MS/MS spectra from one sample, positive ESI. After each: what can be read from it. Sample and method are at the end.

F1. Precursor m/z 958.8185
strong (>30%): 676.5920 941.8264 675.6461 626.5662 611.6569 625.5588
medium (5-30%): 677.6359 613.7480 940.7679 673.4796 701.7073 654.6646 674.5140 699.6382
Ion formula probably C63H108NO5+. Another ion of the same compound would help confirm this. Retention 68.1 min.

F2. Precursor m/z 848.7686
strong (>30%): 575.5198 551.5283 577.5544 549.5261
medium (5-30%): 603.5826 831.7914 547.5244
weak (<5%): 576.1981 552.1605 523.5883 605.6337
Ion formula C53H102NO6+; adduct and structure open. Class: Glycerolipids. A better scan would help confirm this. (p = 0.94). Retention 68.1 min.
Peak assignments: 549.5261 C36H69O3+ | 577.5544 C38H73O3+

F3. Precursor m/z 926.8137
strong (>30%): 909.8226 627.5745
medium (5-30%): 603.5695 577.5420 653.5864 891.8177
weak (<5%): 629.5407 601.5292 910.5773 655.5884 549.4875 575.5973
Ion formula probably C59H108NO6+. A better scan would help confirm this. Retention 68.1 min.

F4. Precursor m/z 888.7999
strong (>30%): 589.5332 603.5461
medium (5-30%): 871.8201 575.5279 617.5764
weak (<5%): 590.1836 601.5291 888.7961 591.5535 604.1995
Ion formula C56H106NO6+; adduct and structure open. A better scan would help confirm this. Retention 68.1 min.

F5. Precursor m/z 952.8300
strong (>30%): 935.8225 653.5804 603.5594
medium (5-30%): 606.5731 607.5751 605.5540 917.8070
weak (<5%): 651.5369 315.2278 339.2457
Ion formula probably C61H110NO6+. A better scan would help confirm this. Retention 68.1 min.

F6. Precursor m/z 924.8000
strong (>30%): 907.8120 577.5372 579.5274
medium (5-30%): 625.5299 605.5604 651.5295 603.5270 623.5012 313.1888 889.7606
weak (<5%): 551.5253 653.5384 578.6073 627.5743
Ion formula C59H106NO6+; adduct and structure open. Retention 68.1 min.

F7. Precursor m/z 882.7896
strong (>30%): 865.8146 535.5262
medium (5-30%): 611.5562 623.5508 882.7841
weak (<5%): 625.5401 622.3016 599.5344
Ion formula probably C57H104NO5+. A better scan would help confirm this. Some main peaks are unassigned, so the spectrum may be mixed. Retention 68.2 min.

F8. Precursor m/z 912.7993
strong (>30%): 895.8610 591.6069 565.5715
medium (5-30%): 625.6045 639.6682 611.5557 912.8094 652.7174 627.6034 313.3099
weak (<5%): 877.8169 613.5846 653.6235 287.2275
Ion formula probably C58H106NO6+. Retention 68.2 min.

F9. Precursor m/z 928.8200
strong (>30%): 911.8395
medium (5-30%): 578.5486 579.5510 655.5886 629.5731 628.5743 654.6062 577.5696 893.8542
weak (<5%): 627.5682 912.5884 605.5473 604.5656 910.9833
Ion formula probably C59H108NO6+. The selected precursor is its M+2 isotope peak. Retention 68.3 min.

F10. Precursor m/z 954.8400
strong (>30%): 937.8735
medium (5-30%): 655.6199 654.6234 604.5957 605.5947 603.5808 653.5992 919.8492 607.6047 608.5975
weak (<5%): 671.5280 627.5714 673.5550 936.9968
Ion formula probably C61H112NO6+. A better scan would help confirm this. Some main peaks are unassigned, so the spectrum may be mixed. Retention 68.3 min.

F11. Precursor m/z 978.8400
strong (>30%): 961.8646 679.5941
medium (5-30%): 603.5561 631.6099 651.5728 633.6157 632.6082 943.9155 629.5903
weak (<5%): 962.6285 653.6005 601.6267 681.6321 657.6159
Ion formula probably C63H112NO6+. A better scan would help confirm this. Some main peaks are unassigned, so the spectrum may be mixed. Retention 68.3 min.

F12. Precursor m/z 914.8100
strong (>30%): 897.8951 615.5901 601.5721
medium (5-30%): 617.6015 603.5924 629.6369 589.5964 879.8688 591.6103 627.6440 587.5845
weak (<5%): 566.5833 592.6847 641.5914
Ion formula probably C58H108NO6+. A better scan would help confirm this. Retention 68.3 min.

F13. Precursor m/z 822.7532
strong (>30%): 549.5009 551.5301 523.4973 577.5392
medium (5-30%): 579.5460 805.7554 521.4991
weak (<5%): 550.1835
Ion formula probably C51H100NO6+. Retention 68.4 min.

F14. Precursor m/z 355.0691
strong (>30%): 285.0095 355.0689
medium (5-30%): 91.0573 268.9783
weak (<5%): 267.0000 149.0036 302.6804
Likely siloxane background ion. (p = 0.95). Retention 68.4 min.

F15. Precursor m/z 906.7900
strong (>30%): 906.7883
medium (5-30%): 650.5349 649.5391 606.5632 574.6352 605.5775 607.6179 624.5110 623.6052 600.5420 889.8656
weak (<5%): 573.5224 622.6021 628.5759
Ion formula probably C59H104NO5+. Another ion of the same compound would help confirm this. Retention 68.5 min.

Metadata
Species: Homo sapiens
Mass spectrometer: LTQ Orbitrap Velos
Preparation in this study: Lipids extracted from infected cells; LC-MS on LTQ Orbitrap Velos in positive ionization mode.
Sample: time: 12 h post-infection; treatment: icSARS-CoV delta ORF6 mutant infection; method: lipidomics, positive ionization, LTQ Orbitrap Velos; dose: MOI 5; material: cells; strain: 2B4
Dataset: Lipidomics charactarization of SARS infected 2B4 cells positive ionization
